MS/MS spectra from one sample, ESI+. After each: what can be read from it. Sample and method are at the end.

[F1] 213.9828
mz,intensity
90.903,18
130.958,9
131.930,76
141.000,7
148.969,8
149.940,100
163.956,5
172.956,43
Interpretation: Reads as inorganic or metal-containing ion. Observed at 4.5 min.

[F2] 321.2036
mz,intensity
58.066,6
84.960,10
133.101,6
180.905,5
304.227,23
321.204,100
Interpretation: Low-mass fragments fit 58.066 C3H8N+. Observed at 4.3 min.

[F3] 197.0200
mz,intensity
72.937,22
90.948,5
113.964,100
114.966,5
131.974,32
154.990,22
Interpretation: Reads as inorganic or metal-containing ion. Observed at 4.5 min.

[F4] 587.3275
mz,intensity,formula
69.034,12,C4H5O+
83.049,5,C5H7O+
87.044,37,C4H7O2+
89.060,100,C4H9O2+
99.044,33,C5H7O2+
111.044,15,C6H7O2+
125.059,7,C7H9O2+
130.086,5,
133.086,50,C6H13O3+
155.070,14,C8H11O3+
177.112,5,C8H17O4+
486.660,5,
Interpretation: Likely formula C26H50O14 ([M+H]+, ion C26H51O14+). Observed at 2.9 min.
Candidates for C26H50O14 [M+H]+, with the chance of each: OCCOCCOCCOCCOCCOC1COC2C(OCCOCCOCCOCCOCCO)COC12 (in silico) (9%); O=C(CCCCC(=O)OCCOCCOCCOCCOCCO)OCCOCCOCCOCCOCCO (in silico) (4%); something else (87%)

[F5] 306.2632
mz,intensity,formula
55.055,7,C4H7+
67.055,7,C5H7+
71.086,9,C5H11+
73.065,100,C4H9O+
81.070,7,C6H9+
82.963,7,
91.913,7,
95.049,7,C6H7O+
95.086,11,C7H11+
105.070,7,C8H9+
106.963,7,
111.080,8,C7H11O+
120.080,9,C8H10N+
141.843,7,
145.101,9,C11H13+
172.114,8,
176.107,7,
194.110,10,
203.082,7,
246.221,12,
274.217,53,
288.196,17,
Interpretation: Best ion formula, uncertain: C16H36NO4+. This ion alone may not settle the call. Observed at 5.2 min.

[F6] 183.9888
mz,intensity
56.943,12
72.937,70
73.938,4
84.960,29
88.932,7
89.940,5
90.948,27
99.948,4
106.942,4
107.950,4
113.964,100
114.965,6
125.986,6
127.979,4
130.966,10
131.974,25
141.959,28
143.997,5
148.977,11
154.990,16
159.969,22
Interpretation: Reads as inorganic or metal-containing ion. Observed at 2.8 min.

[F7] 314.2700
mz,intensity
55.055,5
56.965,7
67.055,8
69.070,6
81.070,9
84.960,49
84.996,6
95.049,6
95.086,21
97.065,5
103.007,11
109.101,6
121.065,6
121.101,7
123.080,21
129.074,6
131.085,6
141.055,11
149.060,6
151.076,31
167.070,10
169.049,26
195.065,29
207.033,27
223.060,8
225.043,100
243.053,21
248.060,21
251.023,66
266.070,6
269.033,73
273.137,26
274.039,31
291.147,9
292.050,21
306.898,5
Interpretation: Best ion formula, uncertain: C18H36NO3+. This scan alone may not settle the call. Much of the strong signal is not assigned to this ion. Observed at 5.0 min.

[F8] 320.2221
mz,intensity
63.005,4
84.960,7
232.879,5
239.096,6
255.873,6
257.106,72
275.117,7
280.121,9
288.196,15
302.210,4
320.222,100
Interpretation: Best ion formula, uncertain: C19H30NO3+. This ion alone may not settle the call. Observed at 4.2 min.

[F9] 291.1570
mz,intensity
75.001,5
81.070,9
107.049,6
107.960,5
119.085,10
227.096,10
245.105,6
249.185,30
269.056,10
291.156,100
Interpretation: Low-mass fragments fit 119.085 C9H11+, 107.049 C7H7O+, 81.070 C6H9+. Observed at 4.3 min.

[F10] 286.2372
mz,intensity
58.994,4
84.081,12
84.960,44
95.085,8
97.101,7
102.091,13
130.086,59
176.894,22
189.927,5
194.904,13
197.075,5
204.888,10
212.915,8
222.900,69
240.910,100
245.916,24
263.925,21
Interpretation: Best ion formula, uncertain: C16H32NO3+. The call may need more than this one scan. Much of the strong signal is not assigned to this ion. Observed at 4.5 min.

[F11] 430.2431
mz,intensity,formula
81.070,9,C6H9+
84.081,6,C5H10N+ tetrahydropyridinium (piperidine type)
99.044,6,C5H7O2+
102.091,7,C5H12NO+
115.039,11,C5H7O3+
123.117,26,C9H15+
159.065,24,C7H11O4+
176.092,5,C7H14NO4+
216.123,100,C10H18NO4+
217.126,5,
430.243,22,C21H36NO8+ precursor
Interpretation: [M+H]+ of C21H35NO8, probably COC(=O)CCC(=O)OCCN1C(C)(C)CC(OC(=O)CCC(=O)OC)CC1(C)C. Likely class: Carboxylic acids and derivatives. Observed at 3.1 min.
Candidates for C21H35NO8 [M+H]+, with the chance of each: COC(=O)CCC(=O)OCCN1C(C)(C)CC(OC(=O)CCC(=O)OC)CC1(C)C (78%); something else (22%)

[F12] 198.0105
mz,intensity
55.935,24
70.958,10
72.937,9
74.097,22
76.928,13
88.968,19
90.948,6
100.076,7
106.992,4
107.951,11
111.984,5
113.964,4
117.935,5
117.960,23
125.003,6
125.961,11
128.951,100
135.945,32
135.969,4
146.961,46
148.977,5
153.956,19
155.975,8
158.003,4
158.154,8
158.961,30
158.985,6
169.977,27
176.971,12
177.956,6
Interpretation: Reads as inorganic or metal-containing ion. Observed at 5.1 min.

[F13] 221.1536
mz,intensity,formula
56.965,11,
67.055,21,C5H7+
79.054,12,C6H7+
81.070,25,C6H9+
91.054,32,C7H7+
93.070,100,C7H9+
95.086,22,C7H11+
97.065,9,C6H9O+
97.991,19,
98.975,38,
107.086,29,C8H11+
109.065,9,C7H9O+
111.968,11,
113.964,10,
116.986,30,
119.085,34,C9H11+
121.101,11,C9H13+
123.080,12,C8H11O+ (C6H10O lost)
134.996,9,
137.096,23,C9H13O+ (C5H8O lost)
138.958,11,
139.925,49,
139.963,10,
156.969,36,
157.935,12,
161.132,38,C12H17+ (C2H4O2 lost)
162.092,11,
174.985,45,
175.028,32,
175.148,33,C13H19+ (CH2O2 lost)
180.990,11,
185.133,33,C14H17+ (2 H2O lost)
198.001,31,
198.978,10,
203.143,46,C14H19O+ (H2O lost)
221.154,76,C14H21O2+ precursor
Interpretation: Ion formula C14H21O2+; adduct and structure open. This scan alone may not settle the call. Observed at 4.1 min.

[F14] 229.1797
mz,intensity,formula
55.055,10,C4H7+
57.070,9,C4H9+
67.054,17,C5H7+
69.070,24,C5H9+
71.049,18,C4H7O+
71.086,7,C5H11+
81.070,48,C6H9+
83.085,60,C6H11+
85.065,5,C5H9O+
93.070,8,C7H9+
95.086,100,C7H11+
97.101,22,C7H13+
107.085,4,C8H11+
109.101,63,C8H13+
110.105,5,
111.043,4,
119.085,5,C9H11+
123.080,7,C8H11O+
123.117,10,C9H15+
135.117,8,C10H15+ (C3H10O3 lost)
147.117,10,C11H15+ (C2H10O3 lost)
165.163,20,C12H21+ (CH2O2 + H2O lost)
168.098,6,
175.148,21,C13H19+ (3 H2O lost)
177.066,8,
177.104,9,
200.117,5,
211.126,8,
229.180,37,C13H25O3+ precursor
Interpretation: Likely formula C13H24O3 ([M+H]+, ion C13H25O3+). Observed at 5.1 min.
Candidates for C13H24O3 [M+H]+, with the chance of each: 12-keto tridecanoic acid, CC(=O)CCCCCCCCCCC(=O)O (15%); something else (85%)

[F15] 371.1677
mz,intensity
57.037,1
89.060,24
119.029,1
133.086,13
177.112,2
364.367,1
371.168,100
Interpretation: Low-mass fragments fit 133.086 C6H13O3+, 89.060 C4H9O2+. Often a marker: 133.086 (polyethylene glycol unit), 89.060 (polyethylene glycol unit); isomers are possible. Ranked ion formulas (unconfirmed): C16H28NaO8+ (score 0.37, explains 75%). Observed at 3.8 min.

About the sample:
Sample origin: Mus musculus
Mass spectrometer: Q Exactive
Sample: extract: methanol-water (4:1); treatment: sleep deprivation; material: serum; method: C18 reverse phase, positive mode, Q Exactive; strain: C57BL/6N
Project: ONR Primary - plasma
